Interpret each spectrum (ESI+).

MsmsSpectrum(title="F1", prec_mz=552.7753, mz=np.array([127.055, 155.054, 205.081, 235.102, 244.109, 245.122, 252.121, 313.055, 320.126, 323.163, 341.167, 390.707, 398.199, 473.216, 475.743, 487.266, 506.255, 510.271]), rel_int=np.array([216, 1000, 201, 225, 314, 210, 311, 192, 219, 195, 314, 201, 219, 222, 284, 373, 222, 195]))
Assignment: Small ions: 127.055 C10H7+. Formula: undetermined. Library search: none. Elutes at 151 s.

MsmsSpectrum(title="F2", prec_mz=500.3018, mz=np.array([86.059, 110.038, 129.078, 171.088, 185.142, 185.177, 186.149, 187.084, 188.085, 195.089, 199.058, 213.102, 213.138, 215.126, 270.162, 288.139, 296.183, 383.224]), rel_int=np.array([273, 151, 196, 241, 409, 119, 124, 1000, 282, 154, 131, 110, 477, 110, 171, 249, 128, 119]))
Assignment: Small ions: 86.059 C4H8NO+. Formula: undetermined. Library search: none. Elutes at 169 s.

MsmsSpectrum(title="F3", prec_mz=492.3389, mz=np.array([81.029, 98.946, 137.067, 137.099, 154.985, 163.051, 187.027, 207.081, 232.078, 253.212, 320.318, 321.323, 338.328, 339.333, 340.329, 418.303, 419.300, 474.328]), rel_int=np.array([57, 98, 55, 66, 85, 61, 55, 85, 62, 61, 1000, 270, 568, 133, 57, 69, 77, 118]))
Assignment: Precursor loses H2O to 474.328. Formula: undetermined. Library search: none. Elutes at 374 s.

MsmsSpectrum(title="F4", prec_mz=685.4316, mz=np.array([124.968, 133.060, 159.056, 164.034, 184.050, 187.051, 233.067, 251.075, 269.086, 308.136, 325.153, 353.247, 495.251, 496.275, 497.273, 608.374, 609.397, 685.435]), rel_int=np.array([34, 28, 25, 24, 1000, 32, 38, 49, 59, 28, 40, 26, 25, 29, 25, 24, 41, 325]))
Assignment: Best ion formula, uncertain: C42H63NaO4P+. This ion alone may not settle the call. Elutes at 395 s.

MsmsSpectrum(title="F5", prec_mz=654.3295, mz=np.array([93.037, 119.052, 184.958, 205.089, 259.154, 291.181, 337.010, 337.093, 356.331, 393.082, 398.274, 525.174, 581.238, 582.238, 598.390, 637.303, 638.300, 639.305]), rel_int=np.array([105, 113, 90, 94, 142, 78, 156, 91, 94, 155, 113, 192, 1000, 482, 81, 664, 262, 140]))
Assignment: Precursor loses NH3 to 637.303. Ranked ion formulas (unconfirmed): C37H52NO5S2+ (97% of fragment height). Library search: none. Elutes at 403 s.

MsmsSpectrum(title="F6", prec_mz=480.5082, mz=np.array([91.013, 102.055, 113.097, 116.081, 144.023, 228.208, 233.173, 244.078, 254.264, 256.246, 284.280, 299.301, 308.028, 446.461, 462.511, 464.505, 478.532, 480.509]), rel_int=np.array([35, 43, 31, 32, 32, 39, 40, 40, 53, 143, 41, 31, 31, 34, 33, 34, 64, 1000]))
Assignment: Small ions: 116.081 C4H10N3O+, 113.097 C7H13O+, 102.055 C4H8NO2+. Formula: undetermined. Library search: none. Elutes at 423 s.

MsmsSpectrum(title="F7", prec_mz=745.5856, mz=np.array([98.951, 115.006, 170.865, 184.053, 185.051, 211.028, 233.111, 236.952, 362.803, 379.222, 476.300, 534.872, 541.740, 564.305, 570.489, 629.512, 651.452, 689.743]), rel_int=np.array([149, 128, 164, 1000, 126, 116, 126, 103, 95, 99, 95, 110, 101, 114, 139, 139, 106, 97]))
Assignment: Ranked ion formulas (unconfirmed): C41H82N2O7P+ (51% of fragment height). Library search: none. Elutes at 483 s.

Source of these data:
Organism or sample type: Homo sapiens
Mass spectrometer: maXis
Preparation in this study: Sputum thawed, extracted with ethyl acetate/methanol or ethanol, diluted in methanol with ampicillin standard; UPLC Kinetex C18 column, 0.1% formic acid water/acetonitrile gradient, Bruker maXis impact qTOF.
Method: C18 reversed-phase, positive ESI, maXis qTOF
Material: sputum
Title: Cross Sectional CF Sputum Samples
